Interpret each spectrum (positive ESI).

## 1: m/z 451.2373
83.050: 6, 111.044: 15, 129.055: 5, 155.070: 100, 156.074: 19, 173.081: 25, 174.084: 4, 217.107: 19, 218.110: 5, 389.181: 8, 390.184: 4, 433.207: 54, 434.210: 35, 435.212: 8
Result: Likely formula C20H32O10 ([M+NH4]+, ion C20H36NO10+). Class: Carboxylic acids and derivatives. What was isolated is the M+1 isotope of that ion. Confidence 0.90. Elutes at 5.3 min.

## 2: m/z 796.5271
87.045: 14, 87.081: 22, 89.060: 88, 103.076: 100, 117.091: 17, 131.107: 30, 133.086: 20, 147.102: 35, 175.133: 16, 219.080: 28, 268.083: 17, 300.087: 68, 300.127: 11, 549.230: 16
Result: Low-mass fragments fit 89.060 C4H9O2+, 87.045 C4H7O2+. No confident formula. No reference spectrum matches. Elutes at 4.0 min.

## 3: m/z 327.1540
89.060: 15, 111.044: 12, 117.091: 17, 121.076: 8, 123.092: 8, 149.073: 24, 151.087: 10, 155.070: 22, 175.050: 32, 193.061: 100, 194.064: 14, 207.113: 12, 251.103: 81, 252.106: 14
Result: Likely COCCOC(=O)Nc1ccc(C)c(NC(=O)OCCOC)c1 or a close isomer (C15H22N2O6, [M+H]+). Confidence 0.76. Elutes at 4.0 min.
Peak assignments: 89.060 C4H9O2+; 111.044 C6H7O2+; 117.091 C6H13O2+; 121.076 C7H9N2+; 123.092 C7H11N2+; 149.073 C8H9N2O+; 151.087 C8H11N2O+; 175.050 C9H7N2O2+; 193.061 C9H9N2O3+; 207.113 C11H15N2O2+; 251.103 C12H15N2O4+

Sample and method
Organism or sample type: Homo sapiens
Instrument: Q Exactive
Study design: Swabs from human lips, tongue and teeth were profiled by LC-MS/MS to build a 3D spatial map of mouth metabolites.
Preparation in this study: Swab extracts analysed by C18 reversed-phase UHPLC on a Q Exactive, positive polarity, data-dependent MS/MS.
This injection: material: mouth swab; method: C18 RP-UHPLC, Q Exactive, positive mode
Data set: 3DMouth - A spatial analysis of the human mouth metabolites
